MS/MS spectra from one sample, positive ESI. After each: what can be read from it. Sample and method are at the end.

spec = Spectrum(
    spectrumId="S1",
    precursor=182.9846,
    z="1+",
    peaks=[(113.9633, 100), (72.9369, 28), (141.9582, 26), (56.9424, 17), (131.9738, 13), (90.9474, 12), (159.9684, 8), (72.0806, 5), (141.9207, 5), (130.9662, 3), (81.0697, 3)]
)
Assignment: Reads as inorganic or metal-containing ion. Eluted at 0.6 min.

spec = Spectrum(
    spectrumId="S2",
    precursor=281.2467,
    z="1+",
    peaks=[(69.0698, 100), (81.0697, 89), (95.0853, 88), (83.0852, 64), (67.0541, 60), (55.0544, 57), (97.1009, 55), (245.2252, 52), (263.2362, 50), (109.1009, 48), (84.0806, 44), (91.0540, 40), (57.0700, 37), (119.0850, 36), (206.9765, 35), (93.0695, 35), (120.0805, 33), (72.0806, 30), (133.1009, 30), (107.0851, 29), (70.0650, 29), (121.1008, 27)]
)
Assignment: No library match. Formula: undetermined. Mass differences fit H2O to 263.2362, 2 H2O to 245.2252. By mass alone: 121.1008 C9H13+, 109.1009 C8H13+, 107.0851 C8H11+, 97.1009 C7H13+, 95.0853 C7H11+, 93.0695 C7H9+, 83.0852 C6H11+, 81.0697 C6H9+, 72.0806 C4H10N+, 70.0650 C4H8N+, 69.0698 C5H9+, 67.0541 C5H7+, 57.0700 C4H9+, 55.0544 C4H7+. Often a marker: 70.0650 (proline immonium); isomers are possible. Eluted at 0.7 min.

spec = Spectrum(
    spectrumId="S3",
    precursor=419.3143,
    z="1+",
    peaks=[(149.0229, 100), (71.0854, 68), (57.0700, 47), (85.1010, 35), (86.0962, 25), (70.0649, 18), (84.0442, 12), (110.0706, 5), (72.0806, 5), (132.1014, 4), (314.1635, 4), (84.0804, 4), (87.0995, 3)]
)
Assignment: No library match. Formula: undetermined. By mass alone: 86.0962 C5H12N+, 85.1010 C6H13+, 84.0442 C4H6NO+, 71.0854 C5H11+, 70.0649 C4H8N+, 57.0700 C4H9+. Often a marker: 86.0962 (leucine or isoleucine immonium), 70.0649 (proline immonium); isomers are possible. Eluted at 0.7 min.

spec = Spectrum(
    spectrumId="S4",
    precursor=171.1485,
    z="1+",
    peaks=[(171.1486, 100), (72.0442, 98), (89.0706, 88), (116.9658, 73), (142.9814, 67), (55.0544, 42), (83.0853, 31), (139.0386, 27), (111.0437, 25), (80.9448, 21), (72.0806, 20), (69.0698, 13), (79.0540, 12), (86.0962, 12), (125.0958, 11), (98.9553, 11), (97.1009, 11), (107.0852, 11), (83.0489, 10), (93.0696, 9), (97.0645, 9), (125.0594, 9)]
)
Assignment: C9H19N2O+; most likely C9H18N2O as [M+H]+. No structure assigned. Eluted at 0.7 min.
Peak formulas, by exact mass: 55.0544 C4H7+ | 69.0698 C5H9+ | 72.0442 C3H6NO+ | 72.0806 C4H10N+ | 79.0540 C6H7+ | 83.0489 C5H7O+ | 83.0853 C6H11+ | 86.0962 C5H12N+ | 89.0706 C3H9N2O+ | 93.0696 C7H9+ | 97.0645 C6H9O+ | 97.1009 C7H13+ | 107.0852 C8H11+ | 125.0958 C8H13O+ | 171.1486 C9H19N2O+ (precursor)
Candidates for C9H18N2O [M+H]+, with the chance of each: 3-Cyclohexyl-1,1-dimethylurea, CN(C)C(=O)NC1CCCCC1, p=0.16 | none of these, p=0.84

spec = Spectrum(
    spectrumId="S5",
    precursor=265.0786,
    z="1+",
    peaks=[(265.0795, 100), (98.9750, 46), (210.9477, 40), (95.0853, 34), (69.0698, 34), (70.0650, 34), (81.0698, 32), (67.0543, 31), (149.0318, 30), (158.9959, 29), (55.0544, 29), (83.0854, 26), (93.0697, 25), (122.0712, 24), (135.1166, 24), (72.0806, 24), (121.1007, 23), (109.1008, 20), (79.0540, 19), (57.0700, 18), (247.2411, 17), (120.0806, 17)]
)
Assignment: Best ion formula, uncertain: C10H14N2NaO5+. This spectrum alone may not be enough to confirm it. Eluted at 0.7 min.
Peak formulas, by exact mass: 55.0544 C4H7+ | 57.0700 C4H9+ | 67.0543 C5H7+ | 69.0698 C5H9+ | 70.0650 C4H8N+ | 72.0806 C4H10N+ | 79.0540 C6H7+ | 81.0698 C6H9+ | 83.0854 C6H11+ | 93.0697 C7H9+ | 95.0853 C7H11+ | 109.1008 C8H13+ | 120.0806 C8H10N+ | 121.1007 C9H13+ | 149.0318 C5H6N2NaO2+ | 265.0795 C10H14N2NaO5+ (precursor)
Candidates for C10H14N2O5 [M+Na]+, with the chance of each: Thymidine, Cc1cn(C2CC(O)C(CO)O2)c(=O)[nH]c1=O, p=0.20 | Cc1cn(C2OCC(O)C2CO)c(=O)nc1O, p=0.05 | none of these, p=0.75

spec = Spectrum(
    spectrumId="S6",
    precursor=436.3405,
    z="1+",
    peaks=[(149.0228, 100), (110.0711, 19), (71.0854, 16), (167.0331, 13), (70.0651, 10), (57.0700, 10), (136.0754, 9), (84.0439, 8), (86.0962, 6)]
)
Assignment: C26H46NO4+; most likely C26H42O4 as [M+NH4]+. No structure assigned. Class: Benzene and substituted derivatives. Eluted at 0.7 min.
Peak formulas, by exact mass: 57.0700 C4H9+ | 71.0854 C5H11+ | 149.0228 C8H5O3+ | 167.0331 C8H7O4+
Candidates for C26H42O4 [M+NH4]+, with the chance of each: Dinonyl phthalate, CCCCCCCCCOC(=O)c1ccccc1C(=O)OCCCCCCCCC, p=0.11 | Octyl decyl phthalate, CCCCCCCCCCOC(=O)c1ccccc1C(=O)OCCCCCCCC, p=0.05 | 1-O-heptyl 2-O-undecyl benzene-1,2-dicarboxylate, CCCCCCCCCCCOC(=O)c1ccccc1C(=O)OCCCCCCC, p=0.04 | bis(2-ethylheptyl) benzene-1,2-dicarboxylate, CCCCCC(CC)COC(=O)c1ccccc1C(=O)OCC(CC)CCCCC, p=0.03 | none of these, p=0.77

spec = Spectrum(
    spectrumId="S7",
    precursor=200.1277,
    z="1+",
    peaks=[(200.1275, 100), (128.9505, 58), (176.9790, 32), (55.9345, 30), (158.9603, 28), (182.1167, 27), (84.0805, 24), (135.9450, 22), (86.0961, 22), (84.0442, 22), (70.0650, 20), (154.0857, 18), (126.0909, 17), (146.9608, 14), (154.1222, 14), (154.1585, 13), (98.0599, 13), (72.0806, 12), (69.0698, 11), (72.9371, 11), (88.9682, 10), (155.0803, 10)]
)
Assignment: Composition C10H18NO3+; not identified further. This scan alone may not settle the call. Eluted at 0.7 min.
Peak formulas, by exact mass: 69.0698 C5H9+ | 70.0650 C4H8N+ | 72.0806 C4H10N+ | 84.0442 C4H6NO+ | 84.0805 C5H10N+ | 86.0961 C5H12N+ | 98.0599 C5H8NO+ | 126.0909 C7H12NO+ | 154.0857 C8H12NO2+ | 154.1222 C9H16NO+ | 182.1167 C10H16NO2+ | 200.1275 C10H18NO3+ (precursor)

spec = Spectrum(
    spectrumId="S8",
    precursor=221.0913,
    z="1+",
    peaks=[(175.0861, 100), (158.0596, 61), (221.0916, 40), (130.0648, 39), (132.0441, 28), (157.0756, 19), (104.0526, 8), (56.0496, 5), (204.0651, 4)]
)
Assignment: Tentatively Oxindolylalanine, NC(CC1C(=O)Nc2ccccc21)C(=O)O (C11H12N2O3, [M+H]+). Class: Indoles and derivatives. Eluted at 0.7 min.
Peak formulas, by exact mass: 56.0496 C3H6N+ | 130.0648 C9H8N+ | 132.0441 C8H6NO+ | 157.0756 C10H9N2+ | 158.0596 C10H8NO+ | 175.0861 C10H11N2O+ | 204.0651 C11H10NO3+ | 221.0916 C11H13N2O3+ (precursor)
Candidates for C11H12N2O3 [M+H]+, with the chance of each: Oxindolylalanine, NC(CC1C(=O)Nc2ccccc21)C(=O)O, p=0.64 | O=C(O)C1CC2c3ccccc3NOC2N1, p=0.04 | 2-(3-amino-2-oxo-3,4-dihydro-1H-quinolin-4-yl)acetic acid, NC1C(=O)Nc2ccccc2C1CC(=O)O, p=0.04 | O=C(O)C1CC2(O)c3ccccc3NC2N1, p=0.03 | none of these, p=0.25

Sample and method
Species: Mus musculus
Mass spectrometer: Q Exactive
Study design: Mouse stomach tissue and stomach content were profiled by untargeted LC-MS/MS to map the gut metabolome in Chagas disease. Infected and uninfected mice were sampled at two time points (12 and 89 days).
Sample metadata: material: stomach tissue; time: 89 days; stomach position: right; method: C8 reverse phase, positive ESI, Q Exactive Plus, ddMS2; health: uninfected
Study: Mice GIMap Stomach Positive
